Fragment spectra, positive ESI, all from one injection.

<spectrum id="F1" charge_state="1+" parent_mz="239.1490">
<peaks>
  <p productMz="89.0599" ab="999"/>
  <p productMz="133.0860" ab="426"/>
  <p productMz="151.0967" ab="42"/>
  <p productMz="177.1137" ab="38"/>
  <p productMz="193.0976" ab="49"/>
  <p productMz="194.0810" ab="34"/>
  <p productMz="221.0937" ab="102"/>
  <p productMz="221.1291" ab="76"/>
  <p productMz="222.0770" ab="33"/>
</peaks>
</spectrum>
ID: Likely pentaethylene glycol, OCCOCCOCCOCCOCCO (C10H22O6, [M+H]+). Class: Organooxygen compounds. Confidence 0.77. Observed at 1.9 min.
Fragment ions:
  89.0599 = C4H9O2+ (loss of C6H14O4)
  133.0860 = C6H13O3+ (loss of C4H10O3)
  151.0967 = C6H15O4+ (loss of C4H8O2)
Chance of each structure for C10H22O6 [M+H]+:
  pentaethylene glycol, OCCOCCOCCOCCOCCO 77%
  none of these 23%

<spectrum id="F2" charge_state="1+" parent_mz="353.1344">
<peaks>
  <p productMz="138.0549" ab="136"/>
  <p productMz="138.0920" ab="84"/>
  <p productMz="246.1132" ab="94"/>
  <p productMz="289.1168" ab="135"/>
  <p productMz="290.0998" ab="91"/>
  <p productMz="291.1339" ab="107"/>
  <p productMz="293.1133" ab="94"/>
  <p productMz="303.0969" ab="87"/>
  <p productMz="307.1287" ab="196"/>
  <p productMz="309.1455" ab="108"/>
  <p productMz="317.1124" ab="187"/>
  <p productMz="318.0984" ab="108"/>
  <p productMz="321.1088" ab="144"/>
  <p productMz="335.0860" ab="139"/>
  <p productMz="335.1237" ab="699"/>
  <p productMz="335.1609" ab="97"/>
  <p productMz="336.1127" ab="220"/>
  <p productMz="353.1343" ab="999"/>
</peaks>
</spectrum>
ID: Ion formula probably C16H21N2O7+. Confidence 0.60. Observed at 2.0 min.
Fragment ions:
  138.0549 = C7H8NO2+
  138.0920 = C8H12NO+
  246.1132 = C14H16NO3+ (loss of C2H5NO4)
  289.1168 = C12H19NO7+•
  291.1339 = C15H19N2O4+ (loss of CH2O3)
  293.1133 = C14H17N2O5+ (loss of C2H4O2)
  303.0969 = C15H15N2O5+ (loss of CH6O2)
  307.1287 = C15H19N2O5+ (loss of CH2O2)
  309.1455 = C15H21N2O5+ (loss of CO2)
  318.0984 = C16H16NO6+ (loss of H2O + NH3)
  321.1088 = C15H17N2O6+ (loss of CH4O)
  335.1237 = C16H19N2O6+ (loss of H2O)
  353.1343 = C16H21N2O7+ (precursor)

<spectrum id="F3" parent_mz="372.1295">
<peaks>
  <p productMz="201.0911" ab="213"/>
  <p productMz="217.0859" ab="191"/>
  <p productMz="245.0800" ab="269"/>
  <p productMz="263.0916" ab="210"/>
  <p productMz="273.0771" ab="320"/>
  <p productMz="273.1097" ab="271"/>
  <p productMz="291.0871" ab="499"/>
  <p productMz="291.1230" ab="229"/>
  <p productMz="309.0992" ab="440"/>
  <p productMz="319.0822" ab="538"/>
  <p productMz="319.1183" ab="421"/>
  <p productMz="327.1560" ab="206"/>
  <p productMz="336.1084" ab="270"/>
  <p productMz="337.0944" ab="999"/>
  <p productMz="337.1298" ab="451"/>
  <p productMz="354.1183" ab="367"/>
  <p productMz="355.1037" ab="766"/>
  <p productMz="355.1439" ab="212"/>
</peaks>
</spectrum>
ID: The ion is C16H22NO9+. Observed at 2.0 min.

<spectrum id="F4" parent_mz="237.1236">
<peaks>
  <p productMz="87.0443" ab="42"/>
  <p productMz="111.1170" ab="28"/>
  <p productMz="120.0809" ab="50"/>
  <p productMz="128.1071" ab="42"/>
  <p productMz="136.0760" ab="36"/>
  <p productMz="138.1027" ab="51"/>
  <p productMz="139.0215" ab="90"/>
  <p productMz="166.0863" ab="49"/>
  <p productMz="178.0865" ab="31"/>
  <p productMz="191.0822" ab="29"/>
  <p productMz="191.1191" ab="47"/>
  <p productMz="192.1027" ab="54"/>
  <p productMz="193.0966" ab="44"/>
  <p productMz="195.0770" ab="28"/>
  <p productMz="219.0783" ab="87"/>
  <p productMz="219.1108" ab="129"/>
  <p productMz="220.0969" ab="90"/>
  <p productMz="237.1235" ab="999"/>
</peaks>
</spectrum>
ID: The ion is C12H17N2O3+. Confidence 0.99. Observed at 2.0 min.
Fragment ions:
  87.0443 = C4H7O2+ (loss of C8H10N2O)
  111.1170 = C8H15+ (loss of C4H2N2O3)
  120.0809 = C8H10N+ (loss of C4H7NO3)
  128.1071 = C7H14NO+ (loss of C5H3NO2)
  136.0760 = C8H10NO+ (loss of C4H7NO2)
  166.0863 = C9H12NO2+ (loss of C3H5NO)
  178.0865 = C10H12NO2+ (loss of C2H5NO)
  191.0822 = C10H11N2O2+ (loss of C2H6O)
  192.1027 = C11H14NO2+ (loss of CH3NO)
  193.0966 = C10H13N2O2+ (loss of C2H4O)
  195.0770 = C9H11N2O3+ (loss of C3H6)
  220.0969 = C12H14NO3+ (loss of NH3)
  237.1235 = C12H17N2O3+ (precursor)

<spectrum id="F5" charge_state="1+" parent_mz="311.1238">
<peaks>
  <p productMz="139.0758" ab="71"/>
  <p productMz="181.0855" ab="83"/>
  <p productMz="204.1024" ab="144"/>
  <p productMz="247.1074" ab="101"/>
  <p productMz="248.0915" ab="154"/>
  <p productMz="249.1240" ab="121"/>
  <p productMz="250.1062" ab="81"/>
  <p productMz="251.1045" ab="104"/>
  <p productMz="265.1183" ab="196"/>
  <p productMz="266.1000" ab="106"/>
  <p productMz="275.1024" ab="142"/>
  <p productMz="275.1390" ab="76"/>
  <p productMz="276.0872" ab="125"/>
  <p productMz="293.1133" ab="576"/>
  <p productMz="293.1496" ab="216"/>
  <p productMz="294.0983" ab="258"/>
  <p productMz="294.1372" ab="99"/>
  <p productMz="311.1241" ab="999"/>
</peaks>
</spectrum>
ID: Ion C14H19N2O6+, likely [M+H]+ of C14H18N2O6; structure open. Confidence 0.86. Observed at 2.0 min.
Fragment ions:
  139.0758 = C8H11O2+ (loss of C6H8N2O4)
  181.0855 = C10H13O3+ (loss of C4H6N2O3)
  204.1024 = C12H14NO2+ (loss of C2H5NO4)
  247.1074 = C13H15N2O3+ (loss of CH2O2 + H2O)
  248.0915 = C13H14NO4+ (loss of CH5NO2)
  249.1240 = C13H17N2O3+ (loss of CH2O3)
  265.1183 = C13H17N2O4+ (loss of CH2O2)
  275.1024 = C14H15N2O4+ (loss of 2 H2O)
  276.0872 = C14H14NO5+ (loss of H2O + NH3)
  293.1133 = C14H17N2O5+ (loss of H2O)
  294.0983 = C14H16NO6+ (loss of NH3)
  311.1241 = C14H19N2O6+ (precursor)

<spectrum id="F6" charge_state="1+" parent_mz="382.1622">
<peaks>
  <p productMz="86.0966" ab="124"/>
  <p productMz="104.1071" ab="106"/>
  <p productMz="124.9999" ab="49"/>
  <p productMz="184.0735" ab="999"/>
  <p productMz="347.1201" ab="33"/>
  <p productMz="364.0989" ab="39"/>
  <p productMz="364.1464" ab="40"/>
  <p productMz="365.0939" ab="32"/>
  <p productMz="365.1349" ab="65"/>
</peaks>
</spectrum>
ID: Ranked ion formulas (unconfirmed): C15H29NO8P+ 0.67. If C15H29NO8P+: fragment formulas: 184.0735 C5H15NO4P+, 124.9999 C2H6O4P+. Observed at 2.0 min.

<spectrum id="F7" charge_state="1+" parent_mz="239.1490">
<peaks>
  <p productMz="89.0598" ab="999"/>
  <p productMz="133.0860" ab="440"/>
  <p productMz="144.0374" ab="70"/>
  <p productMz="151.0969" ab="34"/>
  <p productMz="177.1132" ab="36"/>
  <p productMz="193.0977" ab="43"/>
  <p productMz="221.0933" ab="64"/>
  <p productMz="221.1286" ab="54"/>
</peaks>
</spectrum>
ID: Likely pentaethylene glycol, OCCOCCOCCOCCOCCO (C10H22O6, [M+H]+). Class: Organooxygen compounds. This scan alone may not settle the call. Confidence 0.73. Observed at 2.0 min.
Fragment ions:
  89.0598 = C4H9O2+ (loss of C6H14O4)
  133.0860 = C6H13O3+ (loss of C4H10O3)
Chance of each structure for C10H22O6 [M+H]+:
  pentaethylene glycol, OCCOCCOCCOCCOCCO 73%
  none of these 27%

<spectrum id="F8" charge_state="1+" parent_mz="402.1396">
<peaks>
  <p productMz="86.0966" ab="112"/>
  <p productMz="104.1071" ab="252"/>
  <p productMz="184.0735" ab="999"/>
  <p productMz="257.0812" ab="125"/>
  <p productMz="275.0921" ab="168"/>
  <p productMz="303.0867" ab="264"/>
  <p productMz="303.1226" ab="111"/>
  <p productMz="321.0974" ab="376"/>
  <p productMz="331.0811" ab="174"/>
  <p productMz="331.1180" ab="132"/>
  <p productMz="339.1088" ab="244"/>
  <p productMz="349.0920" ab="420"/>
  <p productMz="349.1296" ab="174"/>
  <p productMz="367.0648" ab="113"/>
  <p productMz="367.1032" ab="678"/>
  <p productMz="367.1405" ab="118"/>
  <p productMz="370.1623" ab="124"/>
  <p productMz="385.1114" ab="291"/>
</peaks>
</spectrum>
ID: Ranked ion formulas (unconfirmed): C17H24NO10+ 0.83. If C17H24NO10+: assigned ions: 367.1032 C17H19O9+, 349.0920 C17H17O8+, 331.0811 C17H15O7+, 321.0974 C16H17O7+, 303.0867 C16H15O6+, 275.0921 C15H15O5+, 257.0812 C15H13O4+. Mass differences fit H2O + NH3 to 367.1032. Observed at 2.0 min.

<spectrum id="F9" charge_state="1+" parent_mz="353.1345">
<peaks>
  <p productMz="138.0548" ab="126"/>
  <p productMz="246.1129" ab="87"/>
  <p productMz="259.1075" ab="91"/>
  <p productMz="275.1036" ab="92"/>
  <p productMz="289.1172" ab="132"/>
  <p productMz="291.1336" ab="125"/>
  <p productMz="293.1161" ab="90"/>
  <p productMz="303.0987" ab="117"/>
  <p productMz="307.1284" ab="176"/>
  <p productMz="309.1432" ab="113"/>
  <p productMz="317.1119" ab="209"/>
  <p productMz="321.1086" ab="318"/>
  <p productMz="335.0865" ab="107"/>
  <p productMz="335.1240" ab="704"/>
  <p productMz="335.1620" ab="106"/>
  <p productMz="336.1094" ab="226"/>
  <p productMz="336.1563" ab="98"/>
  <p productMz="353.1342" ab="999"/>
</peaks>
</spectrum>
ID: The ion is C16H21N2O7+. This scan alone may not settle the call. Confidence 0.97. Observed at 2.1 min.
Fragment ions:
  138.0548 = C7H8NO2+
  246.1129 = C14H16NO3+ (loss of C2H5NO4)
  259.1075 = C14H15N2O3+ (loss of C2H6O4)
  275.1036 = C14H15N2O4+ (loss of C2H6O3)
  291.1336 = C15H19N2O4+ (loss of CH2O3)
  303.0987 = C15H15N2O5+ (loss of CH6O2)
  307.1284 = C15H19N2O5+ (loss of CH2O2)
  321.1086 = C15H17N2O6+ (loss of CH4O)
  335.1240 = C16H19N2O6+ (loss of H2O)
  353.1342 = C16H21N2O7+ (precursor)

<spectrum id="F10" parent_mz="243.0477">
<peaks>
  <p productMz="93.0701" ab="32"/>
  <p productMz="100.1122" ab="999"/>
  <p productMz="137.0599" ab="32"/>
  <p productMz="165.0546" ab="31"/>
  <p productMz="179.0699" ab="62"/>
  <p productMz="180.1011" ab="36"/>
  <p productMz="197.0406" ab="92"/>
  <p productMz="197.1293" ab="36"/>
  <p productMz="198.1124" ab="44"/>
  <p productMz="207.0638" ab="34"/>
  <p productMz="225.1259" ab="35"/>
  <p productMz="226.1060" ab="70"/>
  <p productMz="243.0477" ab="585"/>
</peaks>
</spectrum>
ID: Ion formula probably C8H12NaO7+. This ion alone may not settle the call. Much of the strong signal is not assigned to this ion. Observed at 2.1 min.

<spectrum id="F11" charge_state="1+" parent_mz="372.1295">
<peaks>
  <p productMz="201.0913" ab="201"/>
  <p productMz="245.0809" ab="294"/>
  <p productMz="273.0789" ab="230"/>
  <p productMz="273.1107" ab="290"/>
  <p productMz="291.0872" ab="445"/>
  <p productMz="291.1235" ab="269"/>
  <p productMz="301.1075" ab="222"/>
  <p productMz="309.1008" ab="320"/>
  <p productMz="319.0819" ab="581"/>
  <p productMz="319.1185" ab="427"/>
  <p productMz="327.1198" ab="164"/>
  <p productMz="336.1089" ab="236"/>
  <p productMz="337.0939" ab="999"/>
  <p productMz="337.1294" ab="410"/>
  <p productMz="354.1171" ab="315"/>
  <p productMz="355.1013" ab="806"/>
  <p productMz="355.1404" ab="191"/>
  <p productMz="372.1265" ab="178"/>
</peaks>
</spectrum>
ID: The ion is C16H22NO9+. Observed at 2.1 min.

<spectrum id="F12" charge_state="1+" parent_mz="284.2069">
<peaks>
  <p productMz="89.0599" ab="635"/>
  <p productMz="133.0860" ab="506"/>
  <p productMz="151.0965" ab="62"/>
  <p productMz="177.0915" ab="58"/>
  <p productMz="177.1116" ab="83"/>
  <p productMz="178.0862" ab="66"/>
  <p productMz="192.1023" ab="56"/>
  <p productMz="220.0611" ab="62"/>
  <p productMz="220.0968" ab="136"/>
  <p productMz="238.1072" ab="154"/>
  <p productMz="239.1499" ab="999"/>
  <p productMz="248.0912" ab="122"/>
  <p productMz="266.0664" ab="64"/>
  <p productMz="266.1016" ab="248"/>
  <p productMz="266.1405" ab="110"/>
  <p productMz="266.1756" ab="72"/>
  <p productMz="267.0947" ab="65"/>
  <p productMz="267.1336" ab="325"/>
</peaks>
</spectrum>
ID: Ion C12H30NO6+, likely [M+NH4]+ of C12H26O6; structure open. Class: Organooxygen compounds. Confidence 0.89. Observed at 2.1 min.
Fragment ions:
  89.0599 = C4H9O2+ (loss of C8H21NO4)
  133.0860 = C6H13O3+ (loss of C6H17NO3)
  151.0965 = C6H15O4+ (loss of C6H15NO2)
  239.1499 = C10H23O6+ (loss of C2H7N)
Chance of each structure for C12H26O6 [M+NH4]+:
  3,6,9,12,15-Pentaoxaheptadecan-1-ol, CCOCCOCCOCCOCCOCCO 41%
  none of these 59%

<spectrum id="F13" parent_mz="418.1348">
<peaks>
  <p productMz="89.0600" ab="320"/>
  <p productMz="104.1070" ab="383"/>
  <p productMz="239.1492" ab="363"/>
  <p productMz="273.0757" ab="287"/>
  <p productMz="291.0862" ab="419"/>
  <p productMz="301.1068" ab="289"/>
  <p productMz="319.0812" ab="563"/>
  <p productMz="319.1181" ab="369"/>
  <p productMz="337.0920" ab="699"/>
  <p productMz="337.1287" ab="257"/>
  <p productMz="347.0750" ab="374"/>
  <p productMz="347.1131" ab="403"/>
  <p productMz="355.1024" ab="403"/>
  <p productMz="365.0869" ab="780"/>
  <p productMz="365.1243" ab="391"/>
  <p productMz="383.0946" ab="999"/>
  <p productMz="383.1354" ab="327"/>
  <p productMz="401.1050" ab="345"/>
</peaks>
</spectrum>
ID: Ion formula probably C17H24NO11+. Confidence 0.85. Observed at 2.1 min.
Fragment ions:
  89.0600 = C4H9O2+
  273.0757 = C15H13O5+ (loss of C2H11NO6)
  291.0862 = C15H15O6+ (loss of C2H9NO5)
  319.0812 = C16H15O7+ (loss of CH9NO4)
  337.0920 = C16H17O8+ (loss of CH7NO3)
  355.1024 = C16H19O9+ (loss of CH5NO2)
  365.0869 = C17H17O9+ (loss of 2 H2O + NH3)

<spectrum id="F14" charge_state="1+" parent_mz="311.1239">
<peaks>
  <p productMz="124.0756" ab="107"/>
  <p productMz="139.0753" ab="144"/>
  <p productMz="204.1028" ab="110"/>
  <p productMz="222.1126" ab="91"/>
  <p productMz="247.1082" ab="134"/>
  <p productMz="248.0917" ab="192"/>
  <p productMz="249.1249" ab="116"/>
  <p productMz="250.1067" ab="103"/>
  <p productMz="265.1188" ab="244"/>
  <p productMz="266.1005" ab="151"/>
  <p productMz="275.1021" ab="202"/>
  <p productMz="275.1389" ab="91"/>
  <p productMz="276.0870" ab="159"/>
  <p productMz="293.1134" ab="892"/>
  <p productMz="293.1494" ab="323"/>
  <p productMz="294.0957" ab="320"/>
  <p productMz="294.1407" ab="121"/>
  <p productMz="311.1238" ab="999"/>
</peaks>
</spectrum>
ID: Ion C14H19N2O6+, likely [M+H]+ of C14H18N2O6; structure open. Confidence 0.86. Observed at 2.1 min.
Fragment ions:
  124.0756 = C7H10NO+ (loss of C7H9NO5)
  139.0753 = C8H11O2+ (loss of C6H8N2O4)
  204.1028 = C12H14NO2+ (loss of C2H5NO4)
  222.1126 = C12H16NO3+ (loss of C2H3NO3)
  247.1082 = C13H15N2O3+ (loss of CH2O2 + H2O)
  248.0917 = C13H14NO4+ (loss of CH5NO2)
  250.1067 = C13H16NO4+ (loss of CH3NO2)
  265.1188 = C13H17N2O4+ (loss of CH2O2)
  275.1021 = C14H15N2O4+ (loss of 2 H2O)
  276.0870 = C14H14NO5+ (loss of H2O + NH3)
  293.1134 = C14H17N2O5+ (loss of H2O)
  311.1238 = C14H19N2O6+ (precursor)

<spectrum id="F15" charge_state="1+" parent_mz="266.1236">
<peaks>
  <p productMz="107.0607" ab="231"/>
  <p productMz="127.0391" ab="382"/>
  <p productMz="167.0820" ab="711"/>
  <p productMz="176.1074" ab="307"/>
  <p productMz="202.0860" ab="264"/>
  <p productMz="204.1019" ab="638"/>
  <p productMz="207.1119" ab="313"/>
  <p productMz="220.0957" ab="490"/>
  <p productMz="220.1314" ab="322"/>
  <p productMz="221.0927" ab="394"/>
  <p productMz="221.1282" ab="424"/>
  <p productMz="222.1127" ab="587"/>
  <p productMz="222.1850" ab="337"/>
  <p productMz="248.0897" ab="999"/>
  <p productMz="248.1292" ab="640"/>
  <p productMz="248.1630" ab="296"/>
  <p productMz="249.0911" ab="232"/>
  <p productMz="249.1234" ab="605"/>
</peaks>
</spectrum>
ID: Ion formula probably C10H20NO7+. The call may need more than this one scan. Observed at 2.1 min.

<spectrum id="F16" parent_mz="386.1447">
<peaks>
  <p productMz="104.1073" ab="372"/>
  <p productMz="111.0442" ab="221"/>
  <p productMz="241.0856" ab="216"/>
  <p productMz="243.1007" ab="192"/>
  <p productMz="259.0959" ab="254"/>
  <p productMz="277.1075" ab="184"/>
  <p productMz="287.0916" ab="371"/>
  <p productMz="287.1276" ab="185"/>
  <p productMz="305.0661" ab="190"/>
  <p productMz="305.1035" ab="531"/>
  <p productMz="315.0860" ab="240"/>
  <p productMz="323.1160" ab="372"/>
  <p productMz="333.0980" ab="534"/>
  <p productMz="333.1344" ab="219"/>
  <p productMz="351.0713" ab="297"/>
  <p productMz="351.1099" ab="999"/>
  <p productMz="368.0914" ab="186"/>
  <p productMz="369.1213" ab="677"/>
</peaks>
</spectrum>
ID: The ion is C17H24NO9+. Observed at 2.1 min.

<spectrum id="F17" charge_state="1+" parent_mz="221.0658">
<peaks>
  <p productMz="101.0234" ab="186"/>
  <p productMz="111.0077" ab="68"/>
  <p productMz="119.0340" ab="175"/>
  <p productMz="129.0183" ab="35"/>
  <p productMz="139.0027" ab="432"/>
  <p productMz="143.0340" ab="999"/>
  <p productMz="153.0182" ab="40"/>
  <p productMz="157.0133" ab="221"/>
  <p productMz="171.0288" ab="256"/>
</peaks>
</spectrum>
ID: [M+H]+ of C8H12O7; probably dimethyl citrate, COC(=O)CC(O)(CC(=O)O)C(=O)OC or a near isomer. Class: Carboxylic acids and derivatives. Confidence 0.75. Observed at 2.1 min.
Fragment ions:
  101.0234 = C4H5O3+ (loss of C4H8O4)
  111.0077 = C5H3O3+ (loss of C3H10O4)
  119.0340 = C4H7O4+ (loss of C4H6O3)
  143.0340 = C6H7O4+ (loss of C2H6O3)
  157.0133 = C6H5O5+ (loss of C2H8O2)
  171.0288 = C7H7O5+ (loss of CH6O2)
Chance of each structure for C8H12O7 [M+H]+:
  dimethyl citrate, COC(=O)CC(O)(CC(=O)O)C(=O)OC 32%
  Citronensauredimethylester, COC(=O)CC(O)(CC(=O)OC)C(=O)O 25%
  3-methoxy-3-methoxycarbonylpentanedioic acid, COC(=O)C(CC(=O)O)(CC(=O)O)OC 5%
  none of these 38%

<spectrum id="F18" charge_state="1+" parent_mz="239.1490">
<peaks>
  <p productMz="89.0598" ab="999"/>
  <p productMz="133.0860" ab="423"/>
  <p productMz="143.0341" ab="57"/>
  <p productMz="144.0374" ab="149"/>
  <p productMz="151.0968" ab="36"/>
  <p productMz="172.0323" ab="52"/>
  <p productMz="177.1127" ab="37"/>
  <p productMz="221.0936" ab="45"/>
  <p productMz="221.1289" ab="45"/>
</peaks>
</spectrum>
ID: Tentatively pentaethylene glycol, OCCOCCOCCOCCOCCO or a related isomer (C10H22O6, [M+H]+). This scan alone may not settle the call. Confidence 0.54. Observed at 2.1 min.
Fragment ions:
  89.0598 = C4H9O2+ (loss of C6H14O4)
  133.0860 = C6H13O3+ (loss of C4H10O3)
Chance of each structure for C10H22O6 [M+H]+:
  pentaethylene glycol, OCCOCCOCCOCCOCCO 38%
  none of these 62%

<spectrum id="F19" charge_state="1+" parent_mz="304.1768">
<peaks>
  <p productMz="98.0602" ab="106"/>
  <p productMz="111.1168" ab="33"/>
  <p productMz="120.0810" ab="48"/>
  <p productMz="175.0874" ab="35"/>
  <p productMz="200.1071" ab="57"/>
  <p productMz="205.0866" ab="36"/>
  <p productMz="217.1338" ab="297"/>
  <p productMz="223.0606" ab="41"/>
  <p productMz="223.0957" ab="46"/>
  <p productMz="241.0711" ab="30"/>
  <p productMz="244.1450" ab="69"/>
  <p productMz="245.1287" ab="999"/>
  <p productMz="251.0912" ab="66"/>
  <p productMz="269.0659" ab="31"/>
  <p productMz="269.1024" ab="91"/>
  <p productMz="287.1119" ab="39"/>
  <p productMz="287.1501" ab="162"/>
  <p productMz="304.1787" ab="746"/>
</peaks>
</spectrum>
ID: Tentatively N=C(N)NCCCC1NC(=O)C(Cc2ccccc2)NC1=O or a related isomer (C15H21N5O2, [M+H]+). Confidence 0.51. Observed at 2.1 min.
Fragment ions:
  98.0602 = C5H8NO+
  120.0810 = C8H10N+ (loss of C7H12N4O2)
  200.1071 = C13H14NO+ (loss of C2H8N4O)
  217.1338 = C13H17N2O+ (loss of C2H5N3O)
  244.1450 = C14H18N3O+ (loss of CH4N2O)
  245.1287 = C14H17N2O2+ (loss of CH5N3)
  287.1501 = C15H19N4O2+ (loss of NH3)
  304.1787 = C15H22N5O2+ (precursor)
Chance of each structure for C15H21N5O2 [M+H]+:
  N=C(N)NCCCC1NC(=O)C(Cc2ccccc2)NC1=O 27%
  none of these 73%

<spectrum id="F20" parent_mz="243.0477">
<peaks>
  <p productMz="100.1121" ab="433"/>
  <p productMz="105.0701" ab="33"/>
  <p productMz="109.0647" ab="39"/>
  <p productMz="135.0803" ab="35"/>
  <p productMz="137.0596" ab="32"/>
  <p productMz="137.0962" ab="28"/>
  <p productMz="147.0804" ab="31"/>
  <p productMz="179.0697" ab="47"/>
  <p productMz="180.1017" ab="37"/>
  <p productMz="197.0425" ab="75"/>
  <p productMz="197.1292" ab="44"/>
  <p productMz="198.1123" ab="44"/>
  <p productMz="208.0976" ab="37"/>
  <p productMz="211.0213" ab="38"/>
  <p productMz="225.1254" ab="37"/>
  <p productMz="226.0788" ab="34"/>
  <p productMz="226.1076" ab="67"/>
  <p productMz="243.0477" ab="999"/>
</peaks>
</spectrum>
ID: Ion formula probably C8H12NaO7+. This ion alone may not settle the call. Observed at 2.2 min.

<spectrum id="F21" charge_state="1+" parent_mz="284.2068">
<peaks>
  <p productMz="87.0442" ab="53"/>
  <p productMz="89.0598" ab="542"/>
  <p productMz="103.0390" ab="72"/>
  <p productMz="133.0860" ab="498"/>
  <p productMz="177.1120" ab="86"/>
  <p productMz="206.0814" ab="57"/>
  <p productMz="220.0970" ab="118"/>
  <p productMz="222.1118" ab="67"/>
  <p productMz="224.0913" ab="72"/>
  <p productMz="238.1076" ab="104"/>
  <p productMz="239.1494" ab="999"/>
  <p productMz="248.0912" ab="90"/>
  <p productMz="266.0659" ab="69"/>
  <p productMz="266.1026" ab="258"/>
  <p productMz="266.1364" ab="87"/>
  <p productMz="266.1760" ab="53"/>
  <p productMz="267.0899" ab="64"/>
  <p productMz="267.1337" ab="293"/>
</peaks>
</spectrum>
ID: Ion C12H30NO6+, likely [M+NH4]+ of C12H26O6; structure open. Class: Organooxygen compounds. Confidence 0.90. Observed at 2.2 min.
Fragment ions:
  87.0442 = C4H7O2+ (loss of C8H23NO4)
  89.0598 = C4H9O2+ (loss of C8H21NO4)
  103.0390 = C4H7O3+ (loss of C8H23NO3)
  133.0860 = C6H13O3+ (loss of C6H17NO3)
  239.1494 = C10H23O6+ (loss of C2H7N)
Chance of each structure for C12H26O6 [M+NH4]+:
  3,6,9,12,15-Pentaoxaheptadecan-1-ol, CCOCCOCCOCCOCCOCCO 41%
  none of these 59%

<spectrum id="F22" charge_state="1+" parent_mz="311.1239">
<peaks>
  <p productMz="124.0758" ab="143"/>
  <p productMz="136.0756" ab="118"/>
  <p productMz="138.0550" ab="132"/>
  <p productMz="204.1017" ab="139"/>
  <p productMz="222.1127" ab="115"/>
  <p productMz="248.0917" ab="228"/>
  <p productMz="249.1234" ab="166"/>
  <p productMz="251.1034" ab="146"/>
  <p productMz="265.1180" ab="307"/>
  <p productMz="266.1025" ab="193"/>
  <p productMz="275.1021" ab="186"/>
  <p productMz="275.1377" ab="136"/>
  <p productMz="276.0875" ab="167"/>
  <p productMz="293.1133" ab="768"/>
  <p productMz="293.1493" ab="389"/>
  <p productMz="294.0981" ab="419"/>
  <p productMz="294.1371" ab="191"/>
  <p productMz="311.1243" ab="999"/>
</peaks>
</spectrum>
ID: Ion C14H19N2O6+, likely [M+H]+ of C14H18N2O6; structure open. Confidence 0.86. Observed at 2.2 min.
Fragment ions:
  124.0758 = C7H10NO+ (loss of C7H9NO5)
  136.0756 = C8H10NO+ (loss of C6H9NO5)
  138.0550 = C7H8NO2+ (loss of C7H11NO4)
  204.1017 = C12H14NO2+ (loss of C2H5NO4)
  222.1127 = C12H16NO3+ (loss of C2H3NO3)
  248.0917 = C13H14NO4+ (loss of CH5NO2)
  249.1234 = C13H17N2O3+ (loss of CH2O3)
  251.1034 = C12H15N2O4+ (loss of C2H4O2)
  265.1180 = C13H17N2O4+ (loss of CH2O2)
  266.1025 = C13H16NO5+ (loss of CH3NO)
  275.1021 = C14H15N2O4+ (loss of 2 H2O)
  276.0875 = C14H14NO5+ (loss of H2O + NH3)
  293.1133 = C14H17N2O5+ (loss of H2O)
  294.0981 = C14H16NO6+ (loss of NH3)
  311.1243 = C14H19N2O6+ (precursor)

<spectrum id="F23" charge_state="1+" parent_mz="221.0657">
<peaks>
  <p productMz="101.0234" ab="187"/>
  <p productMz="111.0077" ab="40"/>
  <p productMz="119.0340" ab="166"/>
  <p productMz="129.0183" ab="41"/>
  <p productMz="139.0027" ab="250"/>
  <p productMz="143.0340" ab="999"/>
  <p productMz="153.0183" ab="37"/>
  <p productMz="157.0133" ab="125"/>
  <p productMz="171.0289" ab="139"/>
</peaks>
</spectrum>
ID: [M+H]+ of C8H12O7; probably dimethyl citrate, COC(=O)CC(O)(CC(=O)O)C(=O)OC or a near isomer. Class: Carboxylic acids and derivatives. Confidence 0.75. Observed at 2.2 min.
Fragment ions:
  101.0234 = C4H5O3+ (loss of C4H8O4)
  119.0340 = C4H7O4+ (loss of C4H6O3)
  129.0183 = C5H5O4+ (loss of C3H8O3)
  143.0340 = C6H7O4+ (loss of C2H6O3)
  157.0133 = C6H5O5+ (loss of C2H8O2)
  171.0289 = C7H7O5+ (loss of CH6O2)
Chance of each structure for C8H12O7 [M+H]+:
  dimethyl citrate, COC(=O)CC(O)(CC(=O)O)C(=O)OC 32%
  Citronensauredimethylester, COC(=O)CC(O)(CC(=O)OC)C(=O)O 25%
  3-methoxy-3-methoxycarbonylpentanedioic acid, COC(=O)C(CC(=O)O)(CC(=O)O)OC 5%
  none of these 38%

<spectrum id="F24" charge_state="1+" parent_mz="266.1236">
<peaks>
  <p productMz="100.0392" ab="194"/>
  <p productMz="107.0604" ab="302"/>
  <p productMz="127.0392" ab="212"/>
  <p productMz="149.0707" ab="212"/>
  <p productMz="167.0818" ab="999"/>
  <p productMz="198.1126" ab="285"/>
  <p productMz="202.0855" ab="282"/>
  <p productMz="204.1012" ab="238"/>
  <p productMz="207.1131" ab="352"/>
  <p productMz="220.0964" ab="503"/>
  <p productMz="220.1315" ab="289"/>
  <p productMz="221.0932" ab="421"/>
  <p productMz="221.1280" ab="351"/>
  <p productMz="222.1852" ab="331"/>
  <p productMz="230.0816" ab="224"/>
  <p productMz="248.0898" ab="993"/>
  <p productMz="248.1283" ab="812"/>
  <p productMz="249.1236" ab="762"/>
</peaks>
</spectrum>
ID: Ion formula probably C10H20NO7+. The call may need more than this one scan. Observed at 2.2 min.

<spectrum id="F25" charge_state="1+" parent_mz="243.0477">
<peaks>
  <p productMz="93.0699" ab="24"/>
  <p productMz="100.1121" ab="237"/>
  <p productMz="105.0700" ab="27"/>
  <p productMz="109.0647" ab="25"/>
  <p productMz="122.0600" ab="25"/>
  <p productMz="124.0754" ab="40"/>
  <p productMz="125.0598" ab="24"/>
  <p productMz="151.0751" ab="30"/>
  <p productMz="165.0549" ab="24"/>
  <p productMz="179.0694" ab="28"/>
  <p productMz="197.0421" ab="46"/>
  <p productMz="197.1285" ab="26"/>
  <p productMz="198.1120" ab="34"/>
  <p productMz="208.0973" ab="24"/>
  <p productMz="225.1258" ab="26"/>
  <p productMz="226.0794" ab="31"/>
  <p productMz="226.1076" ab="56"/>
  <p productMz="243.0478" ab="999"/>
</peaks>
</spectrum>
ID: The ion is C8H12NaO7+. This ion alone may not settle the call. Observed at 2.3 min.

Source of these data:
Source given for the study: Ocean Environmental Samples
MS platform: Q Exactive
Sample metadata: method: Q Exactive
Project: 220420 EcoHABMBARI0421 EnvMetabOrbi
MassIVE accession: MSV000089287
